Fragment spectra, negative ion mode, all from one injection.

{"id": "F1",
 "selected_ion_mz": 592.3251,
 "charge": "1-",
 "peak_list": [[267.233, 1000, "C17H31O2-"], [152.995, 738, "C3H6O5P-"], [217.829, 675], [592.329, 490], [78.958, 423, "O3P-"], [279.234, 149], [292.059, 123], [112.985, 96], [268.236, 86], [96.968, 85, "H2O4P-"], [548.301, 74], [237.922, 50]]}
ID: C28H51NO10P-; most likely C28H52NO10P as [M-H]-. No structure assigned. Retention 648 s. Energy setting: 40.
Candidates for C28H52NO10P [M-H]-, with the chance of each: CCCCCCCC=CCCCCCCCC(=O)OCC(O)COP(=O)(O)OCC(NC(=O)CCCC)C(=O)O: 28%; CCCCCCCC=CCCCCCCCC(=O)NC(COP(=O)(O)OCC(O)COC(=O)CCCC)C(=O)O: 7%; CCCCCCCCC=CCCCCCCCC(=O)OCC(O)COP(=O)(O)OCC(NC(=O)CCC)C(=O)O: 5%; CCCCCCC=CCCCCCCCC(=O)OCC(O)COP(=O)(O)OCC(NC(=O)CCCCC)C(=O)O: 3%; none of these: 57%

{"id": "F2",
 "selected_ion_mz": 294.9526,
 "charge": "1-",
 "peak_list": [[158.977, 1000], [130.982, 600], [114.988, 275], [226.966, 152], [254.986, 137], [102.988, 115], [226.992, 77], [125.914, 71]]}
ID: Likely inorganic or metal-containing ion. Retention 648 s. Energy setting: 40.

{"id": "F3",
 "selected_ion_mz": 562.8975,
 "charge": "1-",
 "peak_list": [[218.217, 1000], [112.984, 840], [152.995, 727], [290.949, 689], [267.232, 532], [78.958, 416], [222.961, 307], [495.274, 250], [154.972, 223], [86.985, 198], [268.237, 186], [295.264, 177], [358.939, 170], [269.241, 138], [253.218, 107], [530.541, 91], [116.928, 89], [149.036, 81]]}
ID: Likely inorganic or metal-containing ion. Retention 648 s. Energy setting: 40.

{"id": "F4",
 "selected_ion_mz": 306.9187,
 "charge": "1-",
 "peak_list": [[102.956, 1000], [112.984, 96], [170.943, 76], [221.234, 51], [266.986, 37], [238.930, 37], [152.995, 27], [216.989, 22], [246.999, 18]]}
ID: Likely inorganic or metal-containing ion. Retention 649 s. Energy setting: 40.

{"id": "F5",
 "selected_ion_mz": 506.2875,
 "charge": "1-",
 "peak_list": [[267.233, 1000, "C17H31O2-"], [506.289, 575, "C24H45NO8P- (precursor)"], [281.248, 446, "C18H33O2-"], [152.995, 382, "C3H6O5P-"], [78.958, 278, "O3P-"], [268.236, 235], [253.218, 175], [438.262, 134, "C20H41NO7P- (loss of C4H4O)"], [270.241, 122, "C16H32NO2-"], [238.725, 95], [148.161, 93], [105.928, 89], [238.170, 82], [64.942, 82], [288.981, 81]]}
ID: C24H45NO8P-; most likely C24H46NO8P as [M-H]-. No structure assigned. Class: Glycerophospholipids. Retention 646 s. Energy setting: 40.
Candidates for C24H46NO8P [M-H]-, with the chance of each: CCCCCCCC=CCCCCCCCC(=O)OCC(O)COP(=O)(O)OCCNC(C)=O: 13%; CCCCCCCC=CCCCCCCCC(=O)NCCOP(=O)(O)OCC(O)COC(C)=O: 5%; none of these: 82%

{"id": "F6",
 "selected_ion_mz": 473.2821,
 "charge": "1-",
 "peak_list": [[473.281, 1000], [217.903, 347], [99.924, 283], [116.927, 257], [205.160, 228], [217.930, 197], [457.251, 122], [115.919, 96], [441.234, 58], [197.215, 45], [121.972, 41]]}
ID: The ion is C28H42O4P-. This scan alone may not settle the call. Retention 647 s. Energy setting: 40.

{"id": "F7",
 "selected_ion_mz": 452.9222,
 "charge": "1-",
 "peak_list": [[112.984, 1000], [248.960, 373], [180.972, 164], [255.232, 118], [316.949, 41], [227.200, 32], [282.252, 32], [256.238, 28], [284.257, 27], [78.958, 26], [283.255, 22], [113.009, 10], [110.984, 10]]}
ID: Likely inorganic or metal-containing ion. Retention 649 s. Energy setting: 40.

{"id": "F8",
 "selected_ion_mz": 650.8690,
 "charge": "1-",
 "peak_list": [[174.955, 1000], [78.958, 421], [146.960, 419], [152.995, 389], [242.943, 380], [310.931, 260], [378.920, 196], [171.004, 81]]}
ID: Likely inorganic or metal-containing ion. Retention 647 s. Energy setting: 40.

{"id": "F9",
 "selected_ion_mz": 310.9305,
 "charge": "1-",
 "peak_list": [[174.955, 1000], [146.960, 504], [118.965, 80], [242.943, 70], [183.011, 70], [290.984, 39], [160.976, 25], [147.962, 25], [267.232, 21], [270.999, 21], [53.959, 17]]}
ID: Likely inorganic or metal-containing ion. Retention 646 s. Energy setting: 40.

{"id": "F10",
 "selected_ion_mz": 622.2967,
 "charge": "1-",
 "peak_list": [[152.995, 1000, "C3H6O5P-"], [78.958, 466, "O3P-"], [267.233, 413, "C17H31O2-"], [464.282, 204, "C22H42NO9- (loss of C6H7O3P)"], [449.270, 106, "C22H41O9- (loss of C6H8NO3P)"], [129.018, 91, "C5H5O4-"], [295.267, 74], [112.984, 74], [96.968, 65, "H2O4P-"], [217.744, 64], [196.039, 59], [563.320, 55], [157.013, 49, "C6H5O5-"], [200.023, 46], [150.977, 45], [113.093, 45]]}
ID: Tentative composition C28H49NO12P-. Retention 647 s. Energy setting: 40.

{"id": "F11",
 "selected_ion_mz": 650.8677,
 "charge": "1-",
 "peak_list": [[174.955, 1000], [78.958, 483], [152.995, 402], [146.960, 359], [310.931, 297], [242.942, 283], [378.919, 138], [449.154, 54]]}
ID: Likely inorganic or metal-containing ion. Retention 648 s. Energy setting: 40.

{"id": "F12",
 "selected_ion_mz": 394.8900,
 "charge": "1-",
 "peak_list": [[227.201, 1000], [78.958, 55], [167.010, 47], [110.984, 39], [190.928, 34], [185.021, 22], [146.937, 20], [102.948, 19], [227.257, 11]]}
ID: Likely inorganic or metal-containing ion. This scan alone may not settle the call. The spectrum may be mixed. Retention 647 s. Energy setting: 40.

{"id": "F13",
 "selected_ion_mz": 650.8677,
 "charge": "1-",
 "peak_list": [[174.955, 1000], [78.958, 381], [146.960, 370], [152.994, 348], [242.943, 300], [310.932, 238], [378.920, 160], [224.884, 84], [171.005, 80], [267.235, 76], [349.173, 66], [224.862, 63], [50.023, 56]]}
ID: Likely inorganic or metal-containing ion. Retention 646 s. Energy setting: 40.

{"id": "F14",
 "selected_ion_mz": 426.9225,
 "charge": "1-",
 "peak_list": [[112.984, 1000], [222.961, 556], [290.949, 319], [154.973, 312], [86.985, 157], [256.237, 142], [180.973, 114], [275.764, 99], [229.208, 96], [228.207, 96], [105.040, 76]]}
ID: Likely inorganic or metal-containing ion. Retention 648 s. Energy setting: 40.

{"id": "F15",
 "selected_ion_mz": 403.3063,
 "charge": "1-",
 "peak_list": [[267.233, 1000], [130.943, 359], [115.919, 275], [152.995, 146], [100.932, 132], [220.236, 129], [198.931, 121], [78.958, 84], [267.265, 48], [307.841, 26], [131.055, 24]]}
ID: A weak lead: MG 18:0, C21H42O4, [M+HCOO]-. Retention 649 s. Energy setting: 40.

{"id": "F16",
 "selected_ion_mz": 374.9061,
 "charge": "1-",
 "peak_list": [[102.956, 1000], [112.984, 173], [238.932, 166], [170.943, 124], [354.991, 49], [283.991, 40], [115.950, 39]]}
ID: Likely salt cluster ion: C5H5O10ClNa5-. Retention 646 s. Energy setting: 40.

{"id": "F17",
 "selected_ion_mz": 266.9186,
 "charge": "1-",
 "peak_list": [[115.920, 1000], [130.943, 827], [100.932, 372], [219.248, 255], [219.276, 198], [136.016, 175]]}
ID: Likely inorganic or metal-containing ion. The spectrum may be mixed. Retention 647 s. Energy setting: 40.

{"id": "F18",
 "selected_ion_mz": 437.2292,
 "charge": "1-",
 "peak_list": [[269.239, 1000], [267.233, 552, "C17H31O2- (loss of C3H7O6P)"], [268.236, 469], [78.958, 144, "O3P-"], [110.984, 102, "CH4O4P-"], [167.010, 85, "C4H8O5P-"], [269.212, 70, "C16H29O3- (loss of C4H9O5P)"], [169.015, 39], [168.014, 32], [185.020, 24], [112.988, 19], [164.926, 18], [80.962, 17], [270.242, 17], [251.201, 14], [186.023, 12], [187.025, 12], [269.325, 10]]}
ID: Tentative composition C20H38O8P-. Another ion of the same compound would help confirm this. The spectrum may be mixed. Retention 648 s. Energy setting: 40.

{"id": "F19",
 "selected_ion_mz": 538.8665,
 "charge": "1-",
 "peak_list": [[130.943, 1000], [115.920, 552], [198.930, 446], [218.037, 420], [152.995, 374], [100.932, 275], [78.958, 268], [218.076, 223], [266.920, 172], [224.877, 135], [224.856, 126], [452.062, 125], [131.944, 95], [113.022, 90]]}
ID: Likely inorganic or metal-containing ion. Retention 648 s. Energy setting: 40.

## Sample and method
Sample origin: Edwardsiella tarda
MS platform: Agilent 6470A
Strain: ATCC 15947
Time: 5 h
Medium: M9 minimal medium
Treatment: control (no arginine)
Material: Bacterial cells
Run details: sample source: Wild-type
Data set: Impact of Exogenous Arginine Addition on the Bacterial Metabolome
